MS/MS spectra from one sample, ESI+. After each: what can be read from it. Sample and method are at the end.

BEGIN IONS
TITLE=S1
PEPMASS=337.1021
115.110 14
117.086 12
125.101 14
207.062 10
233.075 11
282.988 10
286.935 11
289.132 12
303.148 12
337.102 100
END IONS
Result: Composition C18H18NaO5+; not identified further. Another ion of the same compound would help confirm this. Retention 0.8 min.

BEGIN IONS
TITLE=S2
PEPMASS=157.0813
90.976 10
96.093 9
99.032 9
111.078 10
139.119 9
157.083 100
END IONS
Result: Ion formula probably C6H14NaO3+. A better scan would help confirm this. Retention 0.9 min.

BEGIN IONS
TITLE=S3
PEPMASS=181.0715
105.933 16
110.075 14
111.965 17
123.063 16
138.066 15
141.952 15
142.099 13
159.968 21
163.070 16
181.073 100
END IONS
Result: Composition C7H9N4O2+; not identified further. A better scan would help confirm this. Much of the strong signal is not assigned to this ion. Retention 1.0 min.

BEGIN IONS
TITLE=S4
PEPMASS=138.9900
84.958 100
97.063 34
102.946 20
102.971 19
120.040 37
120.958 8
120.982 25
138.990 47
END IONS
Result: Likely calcium adduct ion: CaCH7O5+. Retention 1.0 min.

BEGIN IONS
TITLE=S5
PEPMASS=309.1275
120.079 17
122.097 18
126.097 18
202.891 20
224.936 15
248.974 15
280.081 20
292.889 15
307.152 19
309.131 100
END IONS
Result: Ion formula probably C14H22NaO6+. Another ion of the same compound would help confirm this. Much of the strong signal is not assigned to this ion. Retention 1.0 min.

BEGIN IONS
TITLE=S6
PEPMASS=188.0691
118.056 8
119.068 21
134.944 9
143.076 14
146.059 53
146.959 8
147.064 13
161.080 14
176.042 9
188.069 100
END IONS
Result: Ion formula probably C11H10NO2+. Retention 1.2 min.

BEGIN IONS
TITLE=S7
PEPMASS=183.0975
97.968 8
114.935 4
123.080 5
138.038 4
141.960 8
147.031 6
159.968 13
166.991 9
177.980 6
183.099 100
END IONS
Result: Likely inorganic or metal-containing ion. A better scan would help confirm this. Retention 1.3 min.

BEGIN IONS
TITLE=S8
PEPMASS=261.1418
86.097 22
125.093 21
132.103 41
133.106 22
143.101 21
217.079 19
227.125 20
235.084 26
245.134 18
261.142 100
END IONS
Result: Ion formula probably C11H21N2O5+. A better scan would help confirm this. Retention 1.3 min.

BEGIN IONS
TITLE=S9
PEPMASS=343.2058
154.051 18
159.012 12
163.075 11 C10H11O2+
181.082 12 C8H14NaO3+
183.100 100
184.101 15
200.005 13
241.892 13
306.866 22
341.259 10
END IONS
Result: Ion formula probably C16H32NaO6+. A better scan would help confirm this. Retention 1.4 min.

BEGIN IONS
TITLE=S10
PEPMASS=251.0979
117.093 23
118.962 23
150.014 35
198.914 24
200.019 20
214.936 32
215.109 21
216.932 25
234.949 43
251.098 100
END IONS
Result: Ion formula probably C10H16N2NaO4+. Another ion of the same compound would help confirm this. Much of the strong signal is not assigned to this ion. Retention 1.4 min.

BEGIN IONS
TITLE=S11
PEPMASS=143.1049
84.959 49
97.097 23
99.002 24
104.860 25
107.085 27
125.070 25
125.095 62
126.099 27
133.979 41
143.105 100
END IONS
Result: Composition C8H15O2+; not identified further. A better scan would help confirm this. Retention 1.4 min.

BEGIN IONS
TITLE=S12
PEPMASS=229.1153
105.033 33 C7H5O+
116.069 40 C5H10NO2+
118.085 90 C5H12NO2+
160.113 21
183.113 100 C9H15N2O2+ (loss of CH2O2)
183.140 57
184.111 56
193.112 32
209.979 40
210.183 32
END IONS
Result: C10H17N2O4+; most likely C10H16N2O4 as [M+H]+. No structure assigned. A better scan would help confirm this. Retention 1.4 min.
Ranked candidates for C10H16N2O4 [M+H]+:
Pyroglutamylvaline, CC(C)C(NC(=O)C1CCC(=O)N1)C(=O)O: 0.31
something else: 0.69

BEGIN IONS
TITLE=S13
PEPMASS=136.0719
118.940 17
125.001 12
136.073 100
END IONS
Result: Ion formula probably C3H10N3O3+. A better scan would help confirm this. Retention 1.4 min.

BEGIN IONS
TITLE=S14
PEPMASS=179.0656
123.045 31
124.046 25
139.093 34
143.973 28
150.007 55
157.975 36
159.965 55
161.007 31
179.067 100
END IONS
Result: Ion formula probably C8H12NaO3+. Another ion of the same compound would help confirm this. Much of the strong signal is not assigned to this ion. Retention 1.5 min.

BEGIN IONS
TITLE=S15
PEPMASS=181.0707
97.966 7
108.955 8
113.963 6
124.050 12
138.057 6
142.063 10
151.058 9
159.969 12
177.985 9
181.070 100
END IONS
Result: [M+H]+ of C7H8N4O2; a weak lead is Theophylline, Cn1c(=O)c2[nH]cnc2n(C)c1=O or something close to it. Retention 1.5 min.

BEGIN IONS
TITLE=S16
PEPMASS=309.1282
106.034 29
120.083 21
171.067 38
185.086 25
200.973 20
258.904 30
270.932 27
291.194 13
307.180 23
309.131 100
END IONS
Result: Ion formula probably C14H22NaO6+. Another ion of the same compound would help confirm this. Much of the strong signal is not assigned to this ion. Retention 1.5 min.

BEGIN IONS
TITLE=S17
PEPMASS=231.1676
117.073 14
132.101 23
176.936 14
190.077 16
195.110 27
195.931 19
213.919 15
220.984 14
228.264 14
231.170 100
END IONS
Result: Ion formula probably C11H23N2O3+. A better scan would help confirm this. Retention 1.7 min.

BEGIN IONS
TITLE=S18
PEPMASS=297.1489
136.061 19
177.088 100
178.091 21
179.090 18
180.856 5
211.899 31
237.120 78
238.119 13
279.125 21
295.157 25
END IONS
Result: Ion formula probably C19H21O3+. Much of the strong signal is not assigned to this ion. Retention 1.7 min.

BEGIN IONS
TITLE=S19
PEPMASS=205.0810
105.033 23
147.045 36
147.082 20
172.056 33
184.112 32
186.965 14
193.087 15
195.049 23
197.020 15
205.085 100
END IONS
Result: Ion formula probably C10H14NaO3+. Another ion of the same compound would help confirm this. Retention 1.9 min.

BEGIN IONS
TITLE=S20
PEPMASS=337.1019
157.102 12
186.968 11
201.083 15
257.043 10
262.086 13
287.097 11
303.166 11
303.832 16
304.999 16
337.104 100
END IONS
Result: Composition C18H18NaO5+; not identified further. Another ion of the same compound would help confirm this. Retention 2.0 min.

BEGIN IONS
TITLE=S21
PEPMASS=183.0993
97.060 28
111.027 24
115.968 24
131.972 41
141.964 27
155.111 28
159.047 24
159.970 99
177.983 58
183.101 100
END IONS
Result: Composition C10H15O3+; not identified further. A better scan would help confirm this. Much of the strong signal is not assigned to this ion. Retention 2.0 min.

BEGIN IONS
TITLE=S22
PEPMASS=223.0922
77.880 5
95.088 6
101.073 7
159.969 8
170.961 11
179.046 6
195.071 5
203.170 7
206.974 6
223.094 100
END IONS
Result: Ion formula probably C10H16NaO4+. A better scan would help confirm this. Retention 2.0 min.

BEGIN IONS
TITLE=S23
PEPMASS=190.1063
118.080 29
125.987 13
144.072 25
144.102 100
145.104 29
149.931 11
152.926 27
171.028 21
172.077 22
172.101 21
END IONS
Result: Ion formula probably C8H16NO4+. Much of the strong signal is not assigned to this ion. Retention 2.0 min.

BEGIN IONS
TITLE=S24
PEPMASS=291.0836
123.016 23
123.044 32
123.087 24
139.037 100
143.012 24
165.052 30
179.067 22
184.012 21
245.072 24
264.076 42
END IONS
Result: Ion formula probably C15H15O6+. Much of the strong signal is not assigned to this ion. Retention 2.0 min.

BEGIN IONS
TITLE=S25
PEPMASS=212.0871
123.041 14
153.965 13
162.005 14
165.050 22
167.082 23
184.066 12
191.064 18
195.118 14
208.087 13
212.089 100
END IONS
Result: Composition C8H15NNaO4+; not identified further. Another ion of the same compound would help confirm this. Retention 2.1 min.

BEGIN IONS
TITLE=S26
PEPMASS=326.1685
142.962 14
167.098 19
247.105 15 C13H15N2O3+ (loss of C2H9NO2)
262.158 42 C14H20N3O2+ (loss of CH2O2 + H2O)
265.158 15
280.166 100 C14H22N3O3+ (loss of CH2O2)
281.164 29
282.179 15 C14H24N3O3+ (loss of CO2)
308.910 15
326.170 77 C15H24N3O5+ (precursor)
END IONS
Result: C15H24N3O5+; most likely C15H23N3O5 as [M+H]+. No structure assigned. Class: Carboxylic acids and derivatives. A better scan would help confirm this. Retention 2.1 min.
Ranked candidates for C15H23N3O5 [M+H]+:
O=C(O)CCCCCCCC(=O)NC(Cc1cnc[nH]1)C(=O)O (in silico): 0.14
something else: 0.86

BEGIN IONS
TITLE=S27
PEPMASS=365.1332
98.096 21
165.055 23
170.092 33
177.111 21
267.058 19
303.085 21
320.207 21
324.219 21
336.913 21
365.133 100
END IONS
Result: Ion formula probably C20H22NaO5+. Another ion of the same compound would help confirm this. Retention 2.2 min.

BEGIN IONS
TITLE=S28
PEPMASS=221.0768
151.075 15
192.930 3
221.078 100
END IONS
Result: Ion formula probably C10H14NaO4+. Another ion of the same compound would help confirm this. Retention 2.2 min.

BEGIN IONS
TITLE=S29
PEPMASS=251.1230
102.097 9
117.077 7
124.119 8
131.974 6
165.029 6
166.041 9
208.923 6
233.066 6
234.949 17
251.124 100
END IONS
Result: Ion formula probably C12H20NaO4+. A better scan would help confirm this. Retention 2.3 min.

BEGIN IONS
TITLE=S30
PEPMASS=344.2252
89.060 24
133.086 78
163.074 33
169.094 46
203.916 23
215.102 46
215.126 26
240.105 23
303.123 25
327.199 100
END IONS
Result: Ion formula probably C14H34NO8+. A better scan would help confirm this. Retention 2.3 min.

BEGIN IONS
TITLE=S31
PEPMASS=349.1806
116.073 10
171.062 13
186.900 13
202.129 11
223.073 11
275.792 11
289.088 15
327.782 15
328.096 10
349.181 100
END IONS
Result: Ion formula probably C14H30NaO8+. Another ion of the same compound would help confirm this. Retention 2.3 min.

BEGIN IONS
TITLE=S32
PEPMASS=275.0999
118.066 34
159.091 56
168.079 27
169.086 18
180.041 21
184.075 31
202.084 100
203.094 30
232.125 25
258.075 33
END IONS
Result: Tentative formulas, best first: C14H15N2O4+ (79% of fragment height). Losses from the precursor: NH3 to 258.075. Retention 2.4 min.

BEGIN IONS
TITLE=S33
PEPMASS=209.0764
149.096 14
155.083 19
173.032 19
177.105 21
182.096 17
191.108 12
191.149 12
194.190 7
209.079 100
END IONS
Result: Ion formula probably C9H14NaO4+. A better scan would help confirm this. Retention 2.4 min.

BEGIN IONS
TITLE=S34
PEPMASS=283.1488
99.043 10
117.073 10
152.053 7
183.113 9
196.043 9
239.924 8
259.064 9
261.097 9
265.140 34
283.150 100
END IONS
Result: Tentative formulas, best first: C10H23N2O7+ (31% of fragment height). Losses from the precursor: H2O to 265.140. Retention 2.5 min.

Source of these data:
Source: Homo sapiens
Mass spectrometer: maXis
Study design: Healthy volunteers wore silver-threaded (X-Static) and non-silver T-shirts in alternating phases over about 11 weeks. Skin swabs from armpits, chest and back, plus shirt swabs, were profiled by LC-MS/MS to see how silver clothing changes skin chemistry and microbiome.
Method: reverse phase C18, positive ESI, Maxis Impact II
Time: Week 5
Clinical group: healthy
Material: skin swab, chest
Study: Lululemon clothes study
Accession: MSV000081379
